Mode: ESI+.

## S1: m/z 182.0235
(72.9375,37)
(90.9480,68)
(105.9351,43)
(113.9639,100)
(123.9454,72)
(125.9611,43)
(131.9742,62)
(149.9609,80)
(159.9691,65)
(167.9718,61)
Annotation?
Likely inorganic or metal-containing ion. Confidence 0.80. Retention 1689 s.

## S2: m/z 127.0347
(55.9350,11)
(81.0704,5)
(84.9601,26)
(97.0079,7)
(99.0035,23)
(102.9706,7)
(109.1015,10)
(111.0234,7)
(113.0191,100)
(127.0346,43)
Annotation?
Mass differences fit C2H4 to 99.0035. No formula scored well. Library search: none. Retention 1689 s.

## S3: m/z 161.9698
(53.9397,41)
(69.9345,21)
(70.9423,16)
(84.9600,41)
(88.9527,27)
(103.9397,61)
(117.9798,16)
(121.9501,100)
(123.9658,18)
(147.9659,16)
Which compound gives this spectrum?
Likely inorganic or metal-containing ion. Confidence 0.80. Retention 1689 s.

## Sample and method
Source: Pavona decussata
MS platform: ThermoTM Q-ExactiveTM mass spectrometer
Preparation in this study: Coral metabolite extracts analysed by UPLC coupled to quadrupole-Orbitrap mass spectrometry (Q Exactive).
Study design: Thermal stress bleaching of the coral Pavona decussata was modelled by heating aquarium water from 26 C to 35 C. Metabolite extracts were compared between groups by LC-MS.
Material: coral
Project: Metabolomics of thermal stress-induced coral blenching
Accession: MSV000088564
